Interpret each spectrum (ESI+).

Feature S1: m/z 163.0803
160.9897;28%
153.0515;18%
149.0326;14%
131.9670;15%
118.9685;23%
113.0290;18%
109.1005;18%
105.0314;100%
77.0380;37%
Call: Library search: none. No formula scored well. Eluted at 742 s.

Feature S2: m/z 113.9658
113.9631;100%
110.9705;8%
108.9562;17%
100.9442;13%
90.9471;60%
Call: Reads as inorganic or metal-containing ion. This scan alone may not settle the call. Confidence 0.75. Eluted at 723 s.

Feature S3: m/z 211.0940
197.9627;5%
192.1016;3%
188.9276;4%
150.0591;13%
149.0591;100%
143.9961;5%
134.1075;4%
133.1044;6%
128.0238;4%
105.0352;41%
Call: Tentative composition C9H16NaO4+. This scan alone may not settle the call. Eluted at 745 s.

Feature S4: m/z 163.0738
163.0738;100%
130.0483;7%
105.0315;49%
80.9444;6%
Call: Tentative composition C8H12NaO2+. This scan alone may not settle the call. Confidence 0.76. Eluted at 767 s.
Annotated peaks: 163.0738 C8H12NaO2+ precursor; 105.0315 C5H6NaO+ loss of C3H6O

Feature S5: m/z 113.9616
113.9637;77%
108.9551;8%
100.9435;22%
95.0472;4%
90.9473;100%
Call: Reads as inorganic or metal-containing ion. This scan alone may not settle the call. Confidence 0.67. Eluted at 731 s.

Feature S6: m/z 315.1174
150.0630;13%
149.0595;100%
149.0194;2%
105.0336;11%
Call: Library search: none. Ranked ion formulas (unconfirmed): C13H19N2O7+ 0.26. Eluted at 737 s.

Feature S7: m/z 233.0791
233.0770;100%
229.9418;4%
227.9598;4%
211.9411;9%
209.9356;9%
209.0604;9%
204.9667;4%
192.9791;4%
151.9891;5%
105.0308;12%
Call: Tentative composition C11H14NaO4+. This scan alone may not settle the call. Eluted at 716 s.

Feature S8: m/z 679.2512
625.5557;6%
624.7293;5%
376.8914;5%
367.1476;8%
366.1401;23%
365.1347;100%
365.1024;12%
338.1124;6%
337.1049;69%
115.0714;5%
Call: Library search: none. Ranked ion formulas (unconfirmed): C38H40NaO10+ 0.12. Eluted at 772 s.

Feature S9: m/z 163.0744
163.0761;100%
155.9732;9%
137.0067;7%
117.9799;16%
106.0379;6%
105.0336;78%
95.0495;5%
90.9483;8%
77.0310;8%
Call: Likely formula C10H10O2 ([M+H]+, ion C10H11O2+). Confidence 0.74. Eluted at 706 s.
Candidates for C10H10O2 [M+H]+, with the chance of each: Allyl benzoate, C=CCOC(=O)c1ccccc1: 0.08; 1-(7-methoxycyclohepta-1,3,4,6-tetraen-1-yl)ethanone, COC1=CC=C=CC=C1C(C)=O: 0.08; Benzoylacetone, CC(=O)CC(=O)c1ccccc1: 0.08; 1-ethyl-3-phenyl-2,4-dioxabicyclo[1.1.0]butane, CCC12OC1(c1ccccc1)O2: 0.04; [6-(2-methoxyethenyl)cyclohexa-2,4-dien-1-ylidene]methanone, COC=CC1C=CC=CC1=C=O: 0.04; not listed: 0.68
Annotated peaks: 163.0761 C10H11O2+ precursor; 105.0336 C7H5O+ loss of C3H6O; 95.0495 C6H7O+ loss of C4H4O

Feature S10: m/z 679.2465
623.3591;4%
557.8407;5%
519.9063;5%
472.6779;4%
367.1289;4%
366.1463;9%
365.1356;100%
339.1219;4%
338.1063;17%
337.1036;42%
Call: Tentative composition C35H35N8O5S+. This scan alone may not settle the call. Confidence 0.71. Eluted at 739 s.
Candidates for C35H34N8O5S [M+H]+, with the chance of each: [C-]#[N+]C(=Cc1cc2c(s1)-c1ccc(N(C)CCOC(=O)NCc3ccc(COc4nc(N)nc5nc[nH]c45)cc3)cc1C2(C)C)C(=O)OC: 0.13; COC(=O)C(C#N)=Cc1cc2c(s1)-c1ccc(N(C)CCOC(=O)NCc3ccc(COc4nc(N)nc5nc[nH]c45)cc3)cc1C2(C)C: 0.07; not listed: 0.80

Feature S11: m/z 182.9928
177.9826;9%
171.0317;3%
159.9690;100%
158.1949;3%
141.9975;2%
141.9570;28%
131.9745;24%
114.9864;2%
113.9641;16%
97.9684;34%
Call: Reads as inorganic or metal-containing ion. Confidence 0.80. Eluted at 727 s.

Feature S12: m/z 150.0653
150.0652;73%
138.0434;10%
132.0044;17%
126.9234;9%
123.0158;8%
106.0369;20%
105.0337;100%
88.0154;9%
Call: Tentative composition C7H8N3O+. This scan alone may not settle the call. Eluted at 709 s.

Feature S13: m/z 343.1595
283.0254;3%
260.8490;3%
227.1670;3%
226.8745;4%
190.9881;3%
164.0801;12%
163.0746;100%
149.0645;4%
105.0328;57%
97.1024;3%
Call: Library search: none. Ranked ion formulas (unconfirmed): C13H27O10+ 0.28. Eluted at 741 s.

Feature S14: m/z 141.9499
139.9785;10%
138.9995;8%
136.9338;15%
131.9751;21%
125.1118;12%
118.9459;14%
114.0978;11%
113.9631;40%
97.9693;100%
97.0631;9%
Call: Reads as inorganic or metal-containing ion. Confidence 0.80. Eluted at 707 s.

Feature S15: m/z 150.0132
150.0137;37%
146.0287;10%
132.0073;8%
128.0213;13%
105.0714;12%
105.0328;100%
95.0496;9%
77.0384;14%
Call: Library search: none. No formula scored well. Fragments with one fitting formula: 77.0384 C6H5+. Eluted at 740 s.

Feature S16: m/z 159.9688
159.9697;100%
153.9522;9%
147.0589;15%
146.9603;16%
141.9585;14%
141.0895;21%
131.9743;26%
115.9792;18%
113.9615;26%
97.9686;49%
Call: Reads as inorganic or metal-containing ion. Confidence 0.80. Eluted at 714 s.

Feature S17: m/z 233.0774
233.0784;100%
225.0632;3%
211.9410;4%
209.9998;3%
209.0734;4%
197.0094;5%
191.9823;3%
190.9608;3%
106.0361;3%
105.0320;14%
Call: Tentative composition C11H14NaO4+. This scan alone may not settle the call. Eluted at 770 s.

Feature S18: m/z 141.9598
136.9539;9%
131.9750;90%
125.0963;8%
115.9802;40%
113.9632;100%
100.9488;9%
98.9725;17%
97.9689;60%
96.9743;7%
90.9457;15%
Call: Reads as inorganic or metal-containing ion. Confidence 0.80. Eluted at 721 s.

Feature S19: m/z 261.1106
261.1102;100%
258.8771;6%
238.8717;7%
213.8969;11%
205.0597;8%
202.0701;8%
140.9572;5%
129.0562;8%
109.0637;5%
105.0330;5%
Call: Tentative composition C13H18NaO4+. Another ion of the same compound would help confirm this. Eluted at 737 s.

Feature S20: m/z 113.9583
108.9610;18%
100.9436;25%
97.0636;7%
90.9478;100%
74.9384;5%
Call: Reads as inorganic or metal-containing ion. This scan alone may not settle the call. Confidence 0.73. Eluted at 741 s.

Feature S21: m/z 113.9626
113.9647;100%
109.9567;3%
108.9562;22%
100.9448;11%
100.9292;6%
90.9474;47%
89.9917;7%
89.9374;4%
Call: Reads as inorganic or metal-containing ion. Confidence 0.80. Eluted at 710 s.

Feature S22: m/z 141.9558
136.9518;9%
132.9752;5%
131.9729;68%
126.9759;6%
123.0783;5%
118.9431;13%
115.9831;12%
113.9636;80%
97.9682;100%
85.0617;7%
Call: Reads as inorganic or metal-containing ion. Confidence 0.80. Eluted at 725 s.

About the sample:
Organism or sample type: Homo sapiens
MS platform: maXis
Material: feces
Dataset: Danone fermentation study
